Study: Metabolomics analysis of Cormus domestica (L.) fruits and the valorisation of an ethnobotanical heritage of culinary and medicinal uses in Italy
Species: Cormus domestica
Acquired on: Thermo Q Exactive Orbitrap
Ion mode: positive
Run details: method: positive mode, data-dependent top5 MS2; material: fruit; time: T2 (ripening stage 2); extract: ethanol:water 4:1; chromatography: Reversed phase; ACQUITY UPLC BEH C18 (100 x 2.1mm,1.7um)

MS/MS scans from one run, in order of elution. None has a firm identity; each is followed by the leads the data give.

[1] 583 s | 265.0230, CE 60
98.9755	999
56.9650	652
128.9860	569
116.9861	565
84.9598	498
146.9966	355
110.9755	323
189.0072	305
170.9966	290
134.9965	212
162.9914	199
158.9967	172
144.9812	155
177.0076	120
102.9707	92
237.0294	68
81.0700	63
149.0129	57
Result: Probably not a sample metabolite as such: calcium adduct ion, CaC7H13O8+.

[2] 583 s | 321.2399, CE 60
321.2393	999	precursor
109.1011	49	C8H13+
95.0855	32	C7H11+
81.0697	32	C6H9+
67.0540	31	C5H7+
69.0696	30	C5H9+
56.9648	24
123.1163	22	C9H15+
121.1016	18	C9H13+
84.9597	17
118.9421	14
231.9611	13
57.0700	13	C4H9+
79.0538	13	C6H7+
105.0698	12	C8H9+
107.0852	12	C8H11+
93.0697	11	C7H9+
164.9888	11
Result: Ion C18H34NaO3+, likely [M+Na]+ of C18H34O3; structure open. A better scan would help confirm this.
Chance of each structure for C18H34O3 [M+Na]+: FA 18:1+1O, CCCCCCCCC1OC1CCCCCCCC(=O)O: 19%; 12-Oxooctadecanoic acid, CCCCCCC(=O)CCCCCCCCCCC(=O)O: 5%; not listed: 76%

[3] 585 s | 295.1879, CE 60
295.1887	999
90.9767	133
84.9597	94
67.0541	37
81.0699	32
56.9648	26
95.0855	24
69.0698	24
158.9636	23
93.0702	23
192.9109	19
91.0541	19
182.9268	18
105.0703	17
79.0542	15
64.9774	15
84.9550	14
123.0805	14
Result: The ion is C15H28NaO4+. Another ion of the same compound would help confirm this.

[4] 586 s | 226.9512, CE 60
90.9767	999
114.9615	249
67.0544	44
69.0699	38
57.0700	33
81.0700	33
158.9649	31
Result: Probably not a sample metabolite as such: salt cluster ion, C3H3O6Na4+.

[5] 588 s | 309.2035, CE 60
309.2043	999	precursor
69.0699	93	C5H9+
221.1518	68	C12H22NaO2+ loss of C4H8O2
111.0417	61	C4H8NaO2+
111.1172	45	C8H15+
91.0542	37	C7H7+
81.0699	30	C6H9+
79.0542	29	C6H7+
67.0542	28	C5H7+
95.0856	27	C7H11+
55.0543	22	C4H7+
93.0699	21	C7H9+
109.1015	20	C8H13+
83.0853	15	C6H11+
105.0702	14	C8H9+
57.0701	13	C4H9+
59.0492	13	C3H7O+
277.2157	10
Result: Likely 2,2,4-Trimethyl-1,3-pentadienol diisobutyrate, CC(C)C(=O)OCC(C)(C)C(OC(=O)C(C)C)C(C)C (C16H30O4, [M+Na]+). Class: Carboxylic acids and derivatives.
Chance of each structure for C16H30O4 [M+Na]+: 2,2,4-Trimethyl-1,3-pentadienol diisobutyrate, CC(C)C(=O)OCC(C)(C)C(OC(=O)C(C)C)C(C)C: 72%; (3-butanoyloxy-2,2,4-trimethylpentyl) butanoate, CCCC(=O)OCC(C)(C)C(OC(=O)CCC)C(C)C: 4%; not listed: 24%

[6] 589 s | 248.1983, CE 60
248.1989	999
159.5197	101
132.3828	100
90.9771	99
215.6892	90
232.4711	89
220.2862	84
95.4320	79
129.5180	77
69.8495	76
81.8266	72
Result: The ion is C14H27NNaO+. Another ion of the same compound would help confirm this.

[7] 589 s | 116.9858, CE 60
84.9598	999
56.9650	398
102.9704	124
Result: Reads as inorganic or metal-containing ion.

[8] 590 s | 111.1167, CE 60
69.0699	999	C5H9+ loss of C3H6
55.0545	325	C4H7+ loss of C4H8
83.0492	126
78.9944	75
95.0128	65
68.0258	40
69.0335	40
83.0856	37
96.0206	36
67.0543	32
57.0699	30
Result: The ion is C8H15+. A better scan would help confirm this.
Chance of each structure for C8H16O [M+H-H2O]+: Octanal, CCCCCCCC=O: 24%; 1-Octen-3-ol, C=CC(O)CCCCC: 6%; 2-Octen-4-ol, CC=CC(O)CCCC: 5%; 3-Octen-2-ol, CCCCC=CC(C)O: 3%; not listed: 62%
